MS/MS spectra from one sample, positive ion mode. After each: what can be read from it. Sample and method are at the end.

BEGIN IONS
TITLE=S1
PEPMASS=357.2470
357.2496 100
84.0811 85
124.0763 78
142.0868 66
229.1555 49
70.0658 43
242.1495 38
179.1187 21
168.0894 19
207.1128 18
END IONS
Fragments with one fitting formula: 142.0868 C7H12NO2+, 124.0763 C7H10NO+, 84.0811 C5H10N+, 70.0658 C4H8N+. Possible markers: 84.0811 (lysine or pipecolate immonium), 70.0658 (proline immonium). Tentative formulas, best first: C17H33N4O4+ (86% of fragment height). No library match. Eluted at 0.2 min.

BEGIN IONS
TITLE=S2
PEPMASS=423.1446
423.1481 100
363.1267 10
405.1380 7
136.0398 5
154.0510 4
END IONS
Likely formula C15H28O12 ([M+Na]+, ion C15H28NaO12+). Estimated probability 0.86. Eluted at 0.4 min.
Peaks:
- 423.1481 = C15H28NaO12+ (precursor)
- 405.1380 = C15H26NaO11+
- 363.1267 = C13H24NaO10+

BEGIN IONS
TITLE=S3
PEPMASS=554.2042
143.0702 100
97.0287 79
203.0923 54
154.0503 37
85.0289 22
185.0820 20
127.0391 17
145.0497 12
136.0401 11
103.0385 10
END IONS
Fragments with one fitting formula: 97.0287 C5H5O2+, 85.0289 C4H5O2+. No confident formula. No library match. Eluted at 0.4 min.

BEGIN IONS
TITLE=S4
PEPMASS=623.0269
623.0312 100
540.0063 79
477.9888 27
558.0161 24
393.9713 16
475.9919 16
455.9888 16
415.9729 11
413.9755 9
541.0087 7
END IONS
Reads as inorganic or metal-containing ion. Estimated probability 0.80. Eluted at 0.6 min.

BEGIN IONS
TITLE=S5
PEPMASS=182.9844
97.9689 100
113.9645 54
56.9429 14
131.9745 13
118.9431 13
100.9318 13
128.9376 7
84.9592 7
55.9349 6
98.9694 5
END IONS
Reads as inorganic or metal-containing ion. Estimated probability 0.80. Eluted at 1.0 min.

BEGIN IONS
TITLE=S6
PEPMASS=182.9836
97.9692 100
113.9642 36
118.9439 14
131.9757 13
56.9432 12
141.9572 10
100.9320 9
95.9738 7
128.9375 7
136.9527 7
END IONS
Reads as inorganic or metal-containing ion. Estimated probability 0.80. Eluted at 1.6 min.

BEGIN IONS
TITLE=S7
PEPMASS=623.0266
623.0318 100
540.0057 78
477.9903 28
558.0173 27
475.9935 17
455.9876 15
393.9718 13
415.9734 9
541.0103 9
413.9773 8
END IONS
Reads as inorganic or metal-containing ion. A better scan would help confirm this. Estimated probability 0.78. Eluted at 1.7 min.

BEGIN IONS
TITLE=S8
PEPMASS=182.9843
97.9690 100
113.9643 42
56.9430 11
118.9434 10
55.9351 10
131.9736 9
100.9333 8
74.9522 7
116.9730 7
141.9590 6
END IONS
Reads as inorganic or metal-containing ion. Estimated probability 0.80. Eluted at 2.1 min.

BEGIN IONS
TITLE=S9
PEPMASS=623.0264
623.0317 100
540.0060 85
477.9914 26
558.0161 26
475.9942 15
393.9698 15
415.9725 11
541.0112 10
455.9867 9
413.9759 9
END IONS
Reads as inorganic or metal-containing ion. Estimated probability 0.80. Eluted at 2.2 min.

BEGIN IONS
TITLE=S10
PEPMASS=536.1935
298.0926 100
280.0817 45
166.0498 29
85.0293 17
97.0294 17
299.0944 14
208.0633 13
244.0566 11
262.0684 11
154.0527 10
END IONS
Fragments with one fitting formula: 97.0294 C5H5O2+, 85.0293 C4H5O2+. No confident formula. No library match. Eluted at 2.4 min.

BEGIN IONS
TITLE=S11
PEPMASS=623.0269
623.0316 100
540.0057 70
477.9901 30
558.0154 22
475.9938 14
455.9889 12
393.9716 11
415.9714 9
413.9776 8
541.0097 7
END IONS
Reads as inorganic or metal-containing ion. A better scan would help confirm this. Estimated probability 0.78. Eluted at 2.7 min.

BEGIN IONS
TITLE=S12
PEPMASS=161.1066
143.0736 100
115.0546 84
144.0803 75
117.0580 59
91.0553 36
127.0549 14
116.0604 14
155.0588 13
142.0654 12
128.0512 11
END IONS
[M+H]+ of C10H12N2, probably Tryptamine, NCCc1c[nH]c2ccccc12. Class: Indoles and derivatives. Estimated probability 0.79. Eluted at 2.7 min.
Peaks:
- 143.0736 = C10H9N+•
- 117.0580 = C8H7N+•
- 115.0546 = C9H7+
- 91.0553 = C7H7+
Ranked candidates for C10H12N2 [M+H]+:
- Tryptamine, NCCc1c[nH]c2ccccc12 (0.79)
- something else (0.21)

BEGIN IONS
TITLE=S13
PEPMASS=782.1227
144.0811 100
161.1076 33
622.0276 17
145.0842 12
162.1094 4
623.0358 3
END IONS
Fragments with one fitting formula: 161.1076 C10H13N2+, 144.0811 C10H10N+. No confident formula. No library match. Eluted at 2.7 min.

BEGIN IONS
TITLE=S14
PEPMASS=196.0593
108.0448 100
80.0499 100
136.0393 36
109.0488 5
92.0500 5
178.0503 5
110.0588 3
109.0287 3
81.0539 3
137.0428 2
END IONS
[M+H]+ of C9H9NO4, probably N-Acetyl Mesalazine, CC(=O)Nc1ccc(O)c(C(=O)O)c1. Class: Benzene and substituted derivatives. Estimated probability 0.83. Eluted at 2.9 min.
Peaks:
- 178.0503 = C9H8NO3+
- 136.0393 = C7H6NO2+
- 108.0448 = C6H6NO+
- 92.0500 = C6H6N+
- 80.0499 = C5H6N+
Ranked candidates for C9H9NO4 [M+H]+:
- N-Acetyl Mesalazine, CC(=O)Nc1ccc(O)c(C(=O)O)c1 (0.83)
- something else (0.17)

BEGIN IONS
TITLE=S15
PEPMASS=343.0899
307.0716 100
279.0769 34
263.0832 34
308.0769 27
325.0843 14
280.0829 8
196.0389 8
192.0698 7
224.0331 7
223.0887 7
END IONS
Likely formula C17H14N2O6 ([M+H]+, ion C17H15N2O6+). Estimated probability 0.83. Eluted at 3.0 min.
Peaks:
- 325.0843 = C17H13N2O5+
- 307.0716 = C17H11N2O4+
- 279.0769 = C16H11N2O3+
- 263.0832 = C16H11N2O2+

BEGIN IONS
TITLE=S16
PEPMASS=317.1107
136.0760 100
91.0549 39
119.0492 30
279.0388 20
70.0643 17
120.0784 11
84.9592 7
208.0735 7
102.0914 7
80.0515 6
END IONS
Tentative formulas, best first: C16H17N2O5+ (52% of fragment height). If right, neutral C16H16N2O5, [M+H]+. Under C16H17N2O5+: peaks explained: 136.0760 C8H10NO+, 119.0492 C8H7O+, 91.0549 C7H7+. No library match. Eluted at 3.1 min.

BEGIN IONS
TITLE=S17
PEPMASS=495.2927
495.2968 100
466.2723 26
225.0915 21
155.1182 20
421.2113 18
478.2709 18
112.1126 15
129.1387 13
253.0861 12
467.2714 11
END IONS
Likely formula C28H38N4O4 ([M+H]+, ion C28H39N4O4+). Class: Macrolactams. Estimated probability 0.74. Eluted at 3.2 min.
Peaks:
- 495.2968 = C28H39N4O4+ (precursor)
- 478.2709 = C28H36N3O4+
- 466.2723 = C27H36N3O4+
- 253.0861 = C16H13O3+
- 225.0915 = C15H13O2+
- 155.1182 = C8H15N2O+
- 129.1387 = C7H17N2+
- 112.1126 = C7H14N+
Ranked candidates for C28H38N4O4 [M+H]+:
- O=C1CC2NCCCNCCCCN(CCCN1)C(=O)CCc1ccc(O)c(c1)Oc1ccc2cc1 (in silico) (0.17)
- something else (0.83)

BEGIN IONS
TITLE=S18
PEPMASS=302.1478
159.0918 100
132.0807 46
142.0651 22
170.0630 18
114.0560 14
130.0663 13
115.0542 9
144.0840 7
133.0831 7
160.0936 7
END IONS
Likely trp-pro, NC(Cc1c[nH]c2ccccc12)C(=O)N1CCCC1C(=O)O or a close isomer (C16H19N3O3, [M+H]+). Class: Carboxylic acids and derivatives. Estimated probability 0.84. Eluted at 3.3 min.
Peaks:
- 159.0918 = C10H11N2+
- 142.0651 = C10H8N+
- 132.0807 = C9H10N+
- 130.0663 = C9H8N+
- 115.0542 = C9H7+
- 114.0560 = C5H8NO2+
Ranked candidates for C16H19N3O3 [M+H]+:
- trp-pro, NC(Cc1c[nH]c2ccccc12)C(=O)N1CCCC1C(=O)O (0.84)
- something else (0.16)

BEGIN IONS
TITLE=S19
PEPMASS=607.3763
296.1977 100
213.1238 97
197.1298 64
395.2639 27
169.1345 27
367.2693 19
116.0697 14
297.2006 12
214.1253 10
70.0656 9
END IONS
Tentatively CC(C)C(NC(=O)C1CCCN1)C(=O)NC(C(=O)NC(C(=O)N1CCCC1C(=O)N1CCCC1C(=O)O)C(C)C)C(C)C or a related isomer (C30H50N6O7, [M+H]+). Class: Polypeptides. Estimated probability 0.64. Eluted at 3.3 min.
Peaks:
- 395.2639 = C15H35N6O6+
- 296.1977 = C15H26N3O3+
- 213.1238 = C10H17N2O3+
- 197.1298 = C10H17N2O2+
- 169.1345 = C9H17N2O+
- 70.0656 = C4H8N+
Ranked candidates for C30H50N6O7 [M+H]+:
- CC(C)C(NC(=O)C1CCCN1)C(=O)NC(C(=O)NC(C(=O)N1CCCC1C(=O)N1CCCC1C(=O)O)C(C)C)C(C)C (0.64)
- CC(C)C(N)C(=O)N1CCCC1C(=O)NC(C(=O)NC(C(=O)N1CCCC1C(=O)N1CCCC1C(=O)O)C(C)C)C(C)C (in silico) (0.04)
- something else (0.32)

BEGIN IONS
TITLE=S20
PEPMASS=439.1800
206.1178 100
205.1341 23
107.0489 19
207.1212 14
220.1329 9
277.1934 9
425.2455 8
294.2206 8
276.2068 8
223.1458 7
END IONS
Tentative composition C22H28N2NaO6+. This ion alone may not settle the call. Estimated probability 0.69. Eluted at 3.5 min.
Peaks:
- 206.1178 = C12H16NO2+
- 205.1341 = C12H17N2O+
- 107.0489 = C7H7O+

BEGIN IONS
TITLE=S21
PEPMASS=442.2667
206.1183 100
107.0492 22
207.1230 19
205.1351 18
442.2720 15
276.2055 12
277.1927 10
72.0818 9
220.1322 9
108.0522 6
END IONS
Likely formula C25H35N3O4 ([M+H]+, ion C25H36N3O4+). Class: Phenols. Estimated probability 0.85. Eluted at 3.5 min.
Peaks:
- 442.2720 = C25H36N3O4+ (precursor)
- 277.1927 = C16H25N2O2+
- 206.1183 = C12H16NO2+
- 205.1351 = C12H17N2O+
- 107.0492 = C7H7O+
- 72.0818 = C4H10N+
Ranked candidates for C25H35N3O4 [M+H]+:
- NCCCCN(CCCNC(=O)CCc1ccc(O)cc1)C(=O)CCc1ccc(O)cc1 (in silico) (0.11)
- O=C(CCc1ccc(O)cc1)NCCCCNCCCNC(=O)CCc1ccc(O)cc1 (in silico) (0.05)
- something else (0.84)

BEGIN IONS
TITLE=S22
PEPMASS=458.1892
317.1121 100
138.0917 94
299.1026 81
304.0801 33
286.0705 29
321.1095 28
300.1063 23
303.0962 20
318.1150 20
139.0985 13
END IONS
Tentative composition C23H28N3O7+. Eluted at 3.5 min.

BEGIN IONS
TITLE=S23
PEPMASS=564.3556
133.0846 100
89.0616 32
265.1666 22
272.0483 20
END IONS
Composition C24H54NO13+; not identified further. Eluted at 3.5 min.

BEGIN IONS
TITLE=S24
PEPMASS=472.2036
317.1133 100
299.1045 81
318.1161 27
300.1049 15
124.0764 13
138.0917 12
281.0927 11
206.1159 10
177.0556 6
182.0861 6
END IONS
Tentative composition C24H30N3O7+. Estimated probability 0.51. Eluted at 3.6 min.
Peaks:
- 317.1133 = C16H17N2O5+
- 299.1045 = C16H15N2O4+
- 281.0927 = C16H13N2O3+
- 177.0556 = C10H9O3+
- 138.0917 = C8H12NO+
- 124.0764 = C7H10NO+

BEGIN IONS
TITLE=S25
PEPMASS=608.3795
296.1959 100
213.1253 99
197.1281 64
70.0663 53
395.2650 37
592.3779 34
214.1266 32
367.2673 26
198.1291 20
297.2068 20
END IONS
Tentative composition C26H58NO14+. A better scan would help confirm this. Eluted at 3.6 min.

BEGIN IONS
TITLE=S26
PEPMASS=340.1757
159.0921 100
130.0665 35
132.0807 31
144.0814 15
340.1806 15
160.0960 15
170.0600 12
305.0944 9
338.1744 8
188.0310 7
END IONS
Fragments with one fitting formula: 159.0921 C10H11N2+, 144.0814 C10H10N+, 132.0807 C9H10N+, 130.0665 C9H8N+. Possible markers: 159.0921 (tryptophan immonium), 130.0665 (indole methylene). Tentative formulas, best first: C18H22N5O2+ (64% of fragment height). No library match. Eluted at 3.6 min.

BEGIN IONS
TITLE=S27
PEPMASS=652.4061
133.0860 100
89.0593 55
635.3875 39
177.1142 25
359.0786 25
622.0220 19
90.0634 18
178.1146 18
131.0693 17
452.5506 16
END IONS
Tentatively HO-PEG14-OH, OCCOCCOCCOCCOCCOCCOCCOCCOCCOCCOCCOCCOCCOCCO (C28H58O15, [M+NH4]+). A better scan would help confirm this. Estimated probability 0.65. Eluted at 3.7 min.
Peaks:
- 635.3875 = C28H59O15+
- 133.0860 = C6H13O3+
- 89.0593 = C4H9O2+
Ranked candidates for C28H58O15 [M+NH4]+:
- HO-PEG14-OH, OCCOCCOCCOCCOCCOCCOCCOCCOCCOCCOCCOCCOCCOCCO (0.65)
- something else (0.35)

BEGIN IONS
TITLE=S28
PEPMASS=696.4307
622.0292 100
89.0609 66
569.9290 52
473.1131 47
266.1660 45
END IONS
Composition C30H66NO16+; not identified further. A better scan would help confirm this. Some main peaks are unassigned, so the spectrum may be mixed. Eluted at 3.7 min.

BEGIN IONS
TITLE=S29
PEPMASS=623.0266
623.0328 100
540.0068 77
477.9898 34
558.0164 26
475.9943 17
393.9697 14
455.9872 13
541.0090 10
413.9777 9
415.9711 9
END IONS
Reads as inorganic or metal-containing ion. A better scan would help confirm this. Estimated probability 0.78. Eluted at 3.8 min.

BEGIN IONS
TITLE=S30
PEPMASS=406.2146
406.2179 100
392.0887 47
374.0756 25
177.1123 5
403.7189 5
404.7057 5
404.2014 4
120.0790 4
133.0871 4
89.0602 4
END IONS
Fragments with one fitting formula: 133.0871 C6H13O3+, 89.0602 C4H9O2+. No confident formula. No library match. Eluted at 3.8 min.

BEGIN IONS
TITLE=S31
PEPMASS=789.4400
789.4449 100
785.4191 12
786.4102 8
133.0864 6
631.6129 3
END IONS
Tentative composition C34H70NaO18+. A better scan would help confirm this. Eluted at 3.8 min.

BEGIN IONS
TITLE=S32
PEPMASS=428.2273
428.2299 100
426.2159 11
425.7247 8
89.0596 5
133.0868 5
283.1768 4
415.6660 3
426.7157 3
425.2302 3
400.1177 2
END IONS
Fragments with one fitting formula: 133.0868 C6H13O3+, 89.0596 C4H9O2+. Possible markers: 133.0868 (polyethylene glycol unit), 89.0596 (polyethylene glycol unit). No confident formula. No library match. Eluted at 3.9 min.

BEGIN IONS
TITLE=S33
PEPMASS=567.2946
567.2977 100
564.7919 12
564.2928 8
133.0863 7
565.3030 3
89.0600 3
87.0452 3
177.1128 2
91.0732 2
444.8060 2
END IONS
Fragments with one fitting formula: 89.0600 C4H9O2+, 87.0452 C4H7O2+. Possible markers: 89.0600 (polyethylene glycol unit). No confident formula. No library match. Eluted at 3.9 min.

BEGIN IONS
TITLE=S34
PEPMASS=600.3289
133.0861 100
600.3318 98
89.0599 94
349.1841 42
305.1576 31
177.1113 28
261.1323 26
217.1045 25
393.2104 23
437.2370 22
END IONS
Fragments with one fitting formula: 89.0599 C4H9O2+. Possible markers: 89.0599 (polyethylene glycol unit). No confident formula. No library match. Eluted at 3.9 min.

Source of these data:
Organism: Homo sapiens
MS platform: maXis
Clinical group: ulcerative colitis
Material: feces
Title: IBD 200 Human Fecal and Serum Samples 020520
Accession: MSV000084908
